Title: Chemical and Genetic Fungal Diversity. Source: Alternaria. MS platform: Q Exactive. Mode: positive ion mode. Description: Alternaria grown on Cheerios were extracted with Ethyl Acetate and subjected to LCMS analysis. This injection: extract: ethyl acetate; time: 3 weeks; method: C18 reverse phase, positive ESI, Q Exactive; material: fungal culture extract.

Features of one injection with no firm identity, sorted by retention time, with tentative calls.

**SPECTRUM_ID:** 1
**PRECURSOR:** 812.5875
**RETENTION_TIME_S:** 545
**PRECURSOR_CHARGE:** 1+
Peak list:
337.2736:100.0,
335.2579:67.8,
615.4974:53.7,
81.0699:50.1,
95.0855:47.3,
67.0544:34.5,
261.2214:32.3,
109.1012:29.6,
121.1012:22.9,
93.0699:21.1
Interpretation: Low-mass fragments fit 95.0855 C7H11+, 81.0699 C6H9+, 67.0544 C5H7+.

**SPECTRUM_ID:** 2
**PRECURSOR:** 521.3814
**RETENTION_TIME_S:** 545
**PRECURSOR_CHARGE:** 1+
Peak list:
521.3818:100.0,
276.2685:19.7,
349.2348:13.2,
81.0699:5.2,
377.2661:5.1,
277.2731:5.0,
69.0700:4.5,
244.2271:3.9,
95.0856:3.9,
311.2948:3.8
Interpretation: Low-mass fragments fit 95.0856 C7H11+, 81.0699 C6H9+, 69.0700 C5H9+.

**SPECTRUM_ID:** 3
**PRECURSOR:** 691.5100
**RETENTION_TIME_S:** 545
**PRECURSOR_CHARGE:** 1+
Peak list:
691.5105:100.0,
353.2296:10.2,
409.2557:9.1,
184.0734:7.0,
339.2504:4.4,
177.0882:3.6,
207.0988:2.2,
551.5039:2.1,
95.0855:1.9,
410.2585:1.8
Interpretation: Low-mass fragments fit 95.0855 C7H11+. Formula candidates: C39H72NaO8+, score 0.09.

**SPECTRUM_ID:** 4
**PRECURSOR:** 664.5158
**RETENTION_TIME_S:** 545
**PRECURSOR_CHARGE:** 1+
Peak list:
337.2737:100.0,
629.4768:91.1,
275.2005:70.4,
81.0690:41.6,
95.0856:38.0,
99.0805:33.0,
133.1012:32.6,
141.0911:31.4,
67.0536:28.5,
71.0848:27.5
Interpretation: Low-mass fragments fit 133.1012 C10H13+, 99.0805 C6H11O+, 95.0856 C7H11+. Formula candidates: C39H70NO7+, score 0.22. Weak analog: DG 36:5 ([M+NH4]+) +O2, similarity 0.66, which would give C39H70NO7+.

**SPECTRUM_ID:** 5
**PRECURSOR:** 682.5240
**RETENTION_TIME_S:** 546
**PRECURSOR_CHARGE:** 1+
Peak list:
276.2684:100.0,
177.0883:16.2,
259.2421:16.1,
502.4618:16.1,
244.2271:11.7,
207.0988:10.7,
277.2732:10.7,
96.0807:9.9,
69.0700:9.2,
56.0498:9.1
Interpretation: Precursor loses C6H12O6 to 502.4618. Fragments: 502.4618 C33H60NO2+, 276.2684 C19H34N+, 259.2421 C19H31+, 244.2271 C14H30NO2+, 96.0807 C6H10N+, 69.0700 C5H9+. Ion C39H72NO8+, likely [M+H-H2O]+ of C39H73NO9; structure open. Class: Sphingolipids.

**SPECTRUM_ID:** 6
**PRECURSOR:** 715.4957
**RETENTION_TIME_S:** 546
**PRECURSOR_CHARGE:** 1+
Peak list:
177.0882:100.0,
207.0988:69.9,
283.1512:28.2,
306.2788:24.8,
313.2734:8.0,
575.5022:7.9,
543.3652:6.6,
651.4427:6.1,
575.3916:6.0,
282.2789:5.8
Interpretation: Unknown.

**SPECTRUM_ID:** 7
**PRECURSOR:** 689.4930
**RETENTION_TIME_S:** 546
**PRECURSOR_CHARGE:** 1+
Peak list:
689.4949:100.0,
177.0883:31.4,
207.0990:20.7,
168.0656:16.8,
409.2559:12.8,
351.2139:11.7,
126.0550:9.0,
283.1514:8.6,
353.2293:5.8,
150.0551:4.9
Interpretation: Low-mass fragments fit 168.0656 C8H10NO3+, 126.0550 C6H8NO2+.

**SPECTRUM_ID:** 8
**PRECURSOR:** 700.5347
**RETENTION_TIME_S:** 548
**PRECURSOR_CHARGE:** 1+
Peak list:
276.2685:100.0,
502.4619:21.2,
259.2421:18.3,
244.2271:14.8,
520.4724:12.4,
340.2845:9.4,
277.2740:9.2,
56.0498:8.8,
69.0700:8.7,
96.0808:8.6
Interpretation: Precursor loses C6H12O6 to 520.4724. Probably HexCer 33:2;O3, C39H73NO9, as [M+H]+.

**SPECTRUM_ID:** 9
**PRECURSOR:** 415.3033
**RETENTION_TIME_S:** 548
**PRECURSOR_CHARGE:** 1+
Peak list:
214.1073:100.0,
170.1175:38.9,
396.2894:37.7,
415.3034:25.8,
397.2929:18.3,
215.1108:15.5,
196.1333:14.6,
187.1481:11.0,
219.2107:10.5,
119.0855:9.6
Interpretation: Ion formula probably C26H40NO3+. What was isolated is the M+1 isotope of that ion.

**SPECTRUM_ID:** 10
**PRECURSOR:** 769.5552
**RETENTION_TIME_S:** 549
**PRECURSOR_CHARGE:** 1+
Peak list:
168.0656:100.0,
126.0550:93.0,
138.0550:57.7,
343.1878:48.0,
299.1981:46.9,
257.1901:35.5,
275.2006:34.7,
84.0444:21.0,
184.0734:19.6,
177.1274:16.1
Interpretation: Low-mass fragments fit 168.0656 C8H10NO3+, 138.0550 C7H8NO2+, 126.0550 C6H8NO2+.

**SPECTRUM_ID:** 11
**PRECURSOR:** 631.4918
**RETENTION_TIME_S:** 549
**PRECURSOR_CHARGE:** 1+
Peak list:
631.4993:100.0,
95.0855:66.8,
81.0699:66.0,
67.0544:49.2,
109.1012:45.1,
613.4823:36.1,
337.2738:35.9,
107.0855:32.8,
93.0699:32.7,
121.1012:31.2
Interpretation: Precursor loses H2O to 613.4823. Low-mass fragments fit 95.0855 C7H11+, 81.0699 C6H9+, 67.0544 C5H7+. Formula candidates: C39H67O6+, score 0.81. The first would be C39H66O6 as [M+H]+.

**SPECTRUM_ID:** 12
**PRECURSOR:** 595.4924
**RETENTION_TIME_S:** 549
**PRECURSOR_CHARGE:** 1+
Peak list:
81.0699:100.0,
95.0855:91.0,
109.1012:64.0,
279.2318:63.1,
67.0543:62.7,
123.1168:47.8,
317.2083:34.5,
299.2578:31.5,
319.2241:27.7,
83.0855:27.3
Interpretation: Assigned ions: 109.1012 C8H13+, 95.0855 C7H11+, 81.0699 C6H9+. Ion formula probably C36H67O6+.

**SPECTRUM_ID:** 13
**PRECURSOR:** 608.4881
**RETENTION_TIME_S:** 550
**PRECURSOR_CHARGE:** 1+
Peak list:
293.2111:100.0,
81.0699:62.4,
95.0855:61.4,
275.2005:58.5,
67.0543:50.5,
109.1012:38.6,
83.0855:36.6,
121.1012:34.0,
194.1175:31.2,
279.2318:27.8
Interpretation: Ion formula probably C36H66NO6+. Another ion of the same compound would help confirm this.

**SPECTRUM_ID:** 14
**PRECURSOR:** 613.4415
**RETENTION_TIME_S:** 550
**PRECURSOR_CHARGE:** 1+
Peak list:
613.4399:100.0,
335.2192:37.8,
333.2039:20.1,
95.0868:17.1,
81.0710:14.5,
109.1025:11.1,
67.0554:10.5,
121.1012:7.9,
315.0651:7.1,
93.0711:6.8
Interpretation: No confident match or formula.

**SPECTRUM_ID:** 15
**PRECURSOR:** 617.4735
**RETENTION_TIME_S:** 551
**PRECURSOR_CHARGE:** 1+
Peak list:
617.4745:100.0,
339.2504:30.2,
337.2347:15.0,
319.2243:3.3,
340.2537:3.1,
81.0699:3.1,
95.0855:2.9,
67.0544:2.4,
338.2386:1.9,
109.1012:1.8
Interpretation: Ion formula probably C36H66NaO6+.

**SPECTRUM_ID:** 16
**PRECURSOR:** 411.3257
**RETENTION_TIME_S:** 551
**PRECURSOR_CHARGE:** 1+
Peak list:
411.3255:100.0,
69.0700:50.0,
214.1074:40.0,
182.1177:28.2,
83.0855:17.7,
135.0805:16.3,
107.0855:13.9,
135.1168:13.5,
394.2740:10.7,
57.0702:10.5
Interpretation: Composition C28H43O2+; not identified further. Class: Steroids and steroid derivatives. This scan alone may not settle the call.
Candidates for C28H44O3 [M+H-H2O]+, with the chance of each: Ergosterol peroxide, CC(C)C(C)C=CC(C)C1CCC2C1(C)CCC1C23C=CC2(CC(O)CCC12C)OO3: 8%; CC(C)C(C)C=CC(C)C1CCC2C(=CC3OOCC4=C3CC(O)CC4)CCCC21C: 4%; something else: 88%

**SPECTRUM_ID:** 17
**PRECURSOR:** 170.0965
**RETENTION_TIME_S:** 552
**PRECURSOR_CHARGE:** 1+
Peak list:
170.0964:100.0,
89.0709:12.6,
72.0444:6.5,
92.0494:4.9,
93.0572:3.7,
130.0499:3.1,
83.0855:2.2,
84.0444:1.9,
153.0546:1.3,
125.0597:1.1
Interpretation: Precursor loses C6H6 to 92.0494. Composition C12H12N+; not identified further.

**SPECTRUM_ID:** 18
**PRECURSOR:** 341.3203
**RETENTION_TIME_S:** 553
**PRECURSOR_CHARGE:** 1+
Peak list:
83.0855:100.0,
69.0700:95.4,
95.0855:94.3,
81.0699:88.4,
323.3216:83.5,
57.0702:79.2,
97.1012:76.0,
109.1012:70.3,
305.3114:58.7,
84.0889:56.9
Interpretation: Composition C25H41+; not identified further. This scan alone may not settle the call.

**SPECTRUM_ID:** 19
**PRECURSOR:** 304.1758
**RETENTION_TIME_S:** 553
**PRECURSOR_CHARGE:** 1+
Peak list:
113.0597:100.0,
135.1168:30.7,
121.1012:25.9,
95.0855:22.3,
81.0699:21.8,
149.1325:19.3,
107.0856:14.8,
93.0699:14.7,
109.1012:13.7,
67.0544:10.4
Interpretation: Fragments: 149.1325 C11H17+, 135.1168 C10H15+, 113.0597 C6H9O2+, 107.0856 C8H11+, 95.0855 C7H11+, 81.0699 C6H9+. [M+NH4]+ of C14H22O6; best candidate, uncertain: C=C(C)C(=O)OCCOCCOCCOC(=O)C(=C)C. Class: Carboxylic acids and derivatives.
Candidates for C14H22O6 [M+NH4]+, with the chance of each: C=C(C)C(=O)OCCOCCOCCOC(=O)C(=C)C: 68%; something else: 32%

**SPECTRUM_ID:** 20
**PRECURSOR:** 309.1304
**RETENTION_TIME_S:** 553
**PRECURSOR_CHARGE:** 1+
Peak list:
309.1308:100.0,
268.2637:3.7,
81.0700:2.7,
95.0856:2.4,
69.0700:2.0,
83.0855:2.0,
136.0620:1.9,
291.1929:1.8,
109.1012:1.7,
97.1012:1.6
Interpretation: Ion C14H22NaO6+, likely [M+Na]+ of C14H22O6; structure open.

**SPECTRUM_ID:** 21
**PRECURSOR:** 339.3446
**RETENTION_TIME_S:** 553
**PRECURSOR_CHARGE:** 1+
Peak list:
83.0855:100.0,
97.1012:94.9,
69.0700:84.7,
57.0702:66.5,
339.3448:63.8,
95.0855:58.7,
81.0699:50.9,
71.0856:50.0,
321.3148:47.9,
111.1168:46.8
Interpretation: Ion C22H44NO+, likely [M+H]+ of C22H43NO; structure open. What was isolated is the M+1 isotope of that ion.

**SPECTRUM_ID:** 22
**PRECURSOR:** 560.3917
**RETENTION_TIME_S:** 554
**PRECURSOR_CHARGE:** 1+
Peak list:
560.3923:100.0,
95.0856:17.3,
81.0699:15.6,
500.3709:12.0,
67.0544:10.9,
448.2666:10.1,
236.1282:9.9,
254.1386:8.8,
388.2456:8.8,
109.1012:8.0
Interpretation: Precursor loses C2H4O2 to 500.3709. Ion C31H55NNaO6+, likely [M+Na]+ of C31H55NO6; structure open. This scan alone may not settle the call.

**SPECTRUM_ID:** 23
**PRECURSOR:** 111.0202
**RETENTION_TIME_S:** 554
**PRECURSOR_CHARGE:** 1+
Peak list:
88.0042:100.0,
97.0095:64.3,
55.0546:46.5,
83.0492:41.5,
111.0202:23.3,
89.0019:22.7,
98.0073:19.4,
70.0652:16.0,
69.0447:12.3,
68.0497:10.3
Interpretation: No confident match or formula.

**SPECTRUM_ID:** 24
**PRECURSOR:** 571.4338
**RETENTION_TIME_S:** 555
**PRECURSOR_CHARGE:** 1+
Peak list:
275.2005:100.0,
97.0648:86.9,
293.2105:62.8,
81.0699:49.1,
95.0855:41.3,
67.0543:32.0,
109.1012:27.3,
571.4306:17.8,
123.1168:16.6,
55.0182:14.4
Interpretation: Ion formula probably C36H59O5+. Another ion of the same compound would help confirm this.

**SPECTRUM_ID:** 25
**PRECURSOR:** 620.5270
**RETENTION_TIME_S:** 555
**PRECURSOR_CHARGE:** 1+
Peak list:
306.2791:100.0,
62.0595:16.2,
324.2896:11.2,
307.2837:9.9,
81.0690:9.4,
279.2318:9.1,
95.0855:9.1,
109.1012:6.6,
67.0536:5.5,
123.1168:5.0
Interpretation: Ion formula probably C38H70NO5+.

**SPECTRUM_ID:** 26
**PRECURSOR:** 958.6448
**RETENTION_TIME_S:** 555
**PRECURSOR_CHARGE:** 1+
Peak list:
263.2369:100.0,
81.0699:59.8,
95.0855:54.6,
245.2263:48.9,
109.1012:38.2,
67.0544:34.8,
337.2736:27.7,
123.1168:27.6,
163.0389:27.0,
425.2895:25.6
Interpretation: Low-mass fragments fit 109.1012 C8H13+, 95.0855 C7H11+, 81.0699 C6H9+.

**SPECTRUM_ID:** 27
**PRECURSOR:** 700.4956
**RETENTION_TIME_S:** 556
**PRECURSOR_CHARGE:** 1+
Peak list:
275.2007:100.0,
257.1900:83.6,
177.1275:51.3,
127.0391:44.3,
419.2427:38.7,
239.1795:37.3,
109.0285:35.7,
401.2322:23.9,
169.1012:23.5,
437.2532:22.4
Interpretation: Low-mass fragments fit 169.1012 C13H13+, 127.0391 C6H7O3+, 109.0285 C6H5O2+.

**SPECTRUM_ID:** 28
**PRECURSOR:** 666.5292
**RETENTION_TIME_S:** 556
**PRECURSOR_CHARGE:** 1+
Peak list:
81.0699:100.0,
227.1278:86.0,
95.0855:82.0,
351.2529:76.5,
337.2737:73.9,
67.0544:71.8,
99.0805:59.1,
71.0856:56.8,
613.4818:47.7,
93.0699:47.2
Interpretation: Ion formula probably C39H72NO7+. Another ion of the same compound would help confirm this.

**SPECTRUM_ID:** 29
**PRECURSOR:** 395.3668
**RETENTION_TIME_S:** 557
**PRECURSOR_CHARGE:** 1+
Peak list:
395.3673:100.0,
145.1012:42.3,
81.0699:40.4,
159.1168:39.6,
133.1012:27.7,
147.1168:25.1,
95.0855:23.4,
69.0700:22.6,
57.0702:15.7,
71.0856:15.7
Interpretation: Main product ions: 159.1168 C12H15+, 147.1168 C11H15+, 145.1012 C11H13+, 133.1012 C10H13+, 95.0855 C7H11+, 81.0699 C6H9+. Ion C29H47+, likely [M+H-2H2O]+ of C29H50O2; structure open. Class: Steroids and steroid derivatives.

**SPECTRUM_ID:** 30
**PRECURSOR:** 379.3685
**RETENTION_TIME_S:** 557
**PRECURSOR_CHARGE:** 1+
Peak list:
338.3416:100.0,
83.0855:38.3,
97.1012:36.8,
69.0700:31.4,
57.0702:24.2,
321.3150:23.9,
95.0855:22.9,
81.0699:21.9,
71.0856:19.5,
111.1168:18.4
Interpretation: Ion formula probably C24H47N2O+. Another ion of the same compound would help confirm this.

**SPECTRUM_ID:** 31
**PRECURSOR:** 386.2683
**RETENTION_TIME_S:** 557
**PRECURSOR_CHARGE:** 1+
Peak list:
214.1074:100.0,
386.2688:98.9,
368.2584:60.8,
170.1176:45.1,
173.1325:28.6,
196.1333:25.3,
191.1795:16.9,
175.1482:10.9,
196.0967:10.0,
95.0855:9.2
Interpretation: Precursor loses H2O to 368.2584. Ion C24H36NO3+, likely [M+H]+ of C24H35NO3; structure open.

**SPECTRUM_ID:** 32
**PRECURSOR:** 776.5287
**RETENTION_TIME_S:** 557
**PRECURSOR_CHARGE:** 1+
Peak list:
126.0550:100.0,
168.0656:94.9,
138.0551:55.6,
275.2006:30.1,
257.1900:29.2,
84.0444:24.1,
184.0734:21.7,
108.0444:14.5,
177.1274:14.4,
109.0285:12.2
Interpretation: Ion formula probably C42H75NNaO10+. Another ion of the same compound would help confirm this.

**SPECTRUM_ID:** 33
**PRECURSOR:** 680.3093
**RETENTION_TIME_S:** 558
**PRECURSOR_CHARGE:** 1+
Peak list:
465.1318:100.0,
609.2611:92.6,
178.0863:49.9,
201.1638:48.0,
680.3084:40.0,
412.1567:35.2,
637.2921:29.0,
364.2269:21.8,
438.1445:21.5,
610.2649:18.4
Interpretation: Not annotated.

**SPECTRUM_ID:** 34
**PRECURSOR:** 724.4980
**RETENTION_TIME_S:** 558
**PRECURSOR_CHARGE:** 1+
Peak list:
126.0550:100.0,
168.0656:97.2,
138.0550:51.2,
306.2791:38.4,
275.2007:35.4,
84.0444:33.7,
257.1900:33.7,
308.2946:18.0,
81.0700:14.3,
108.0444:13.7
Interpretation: Low-mass fragments fit 168.0656 C8H10NO3+, 138.0550 C7H8NO2+, 126.0550 C6H8NO2+.
